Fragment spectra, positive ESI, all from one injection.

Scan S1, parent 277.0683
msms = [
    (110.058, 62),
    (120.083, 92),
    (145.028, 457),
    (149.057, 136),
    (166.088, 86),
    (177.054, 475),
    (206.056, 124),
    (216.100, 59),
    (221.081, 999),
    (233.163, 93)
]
Tentative formulas, best first: C12H14NaO6+ (64% of fragment height). Elutes at 2.9 min.

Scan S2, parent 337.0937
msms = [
    (117.034, 64),
    (135.044, 194, "C8H7O2+"),
    (145.028, 159, "C9H5O2+ (loss of C7H12O6)"),
    (163.039, 999, "C9H7O3+ (loss of C7H10O5)"),
    (164.043, 68)
]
Ion C16H17O8+, likely [M+H]+ of C16H16O8; structure open. Likely class: Cinnamic acids and derivatives. (p = 0.81). Elutes at 3.3 min.
Structure candidates for C16H16O8 [M+H]+, most likely first: Dactylifric acid, O=C(C=Cc1ccc(O)c(O)c1)OC1C=C(C(=O)O)CC(O)C1O: 14%; 3-Caffeoylquinic acid lactone, O=C(C=Cc1ccc(O)c(O)c1)OC1CC2(O)CC(OC2=O)C1O: 9%; 4-o-caffeoylshikimic acid, O=C(C=Cc1ccc(O)c(O)c1)OC1C(O)C=C(C(=O)O)CC1O: 7%; O=C(C=Cc1ccc(O)c(O)c1)OC12CC(O)C(O)C(C1)OC2=O: 5%; none of these: 65%

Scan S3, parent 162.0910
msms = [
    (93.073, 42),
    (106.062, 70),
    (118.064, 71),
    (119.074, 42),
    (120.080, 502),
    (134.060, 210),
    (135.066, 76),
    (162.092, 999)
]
Precursor loses C2H4 to 134.060, C2H2O to 120.080. Tentative formulas, best first: C10H12NO+ (49% of fragment height). Top candidate: [M+H]+ of C10H11NO. Assuming C10H12NO+: assigned ions: 134.060 C8H8NO+, 120.080 C8H10N+. Elutes at 4.1 min.

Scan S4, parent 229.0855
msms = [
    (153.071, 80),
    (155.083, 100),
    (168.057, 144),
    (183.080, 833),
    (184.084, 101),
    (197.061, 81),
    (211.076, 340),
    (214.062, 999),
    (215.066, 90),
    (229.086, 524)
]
Precursor loses H2O to 211.076, CH2O2 to 183.080. Tentative formulas, best first: C14H13O3+ (49% of fragment height). Top candidate: [M+H]+ of C14H12O3. Assuming C14H13O3+: peaks explained: 211.076 C14H11O2+, 183.080 C13H11O+. Elutes at 4.4 min.

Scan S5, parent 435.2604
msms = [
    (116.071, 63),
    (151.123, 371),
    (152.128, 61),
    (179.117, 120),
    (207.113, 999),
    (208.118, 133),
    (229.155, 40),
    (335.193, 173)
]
Small ions: 151.123 C9H15N2+, 116.071 C5H10NO2+. Tentative formulas, best first: C22H35N4O5+ (83% of fragment height). Elutes at 5.0 min.

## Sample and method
Organism or sample type: Coffea arabica
Acquired on: maXis
Material: brewed liquid coffee
Extract: ethanol-water (9:1)
Method: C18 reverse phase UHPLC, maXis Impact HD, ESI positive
Latitude and longitude as deposited: 32.87 N, 117.23 W
Coffee form: ground
Title: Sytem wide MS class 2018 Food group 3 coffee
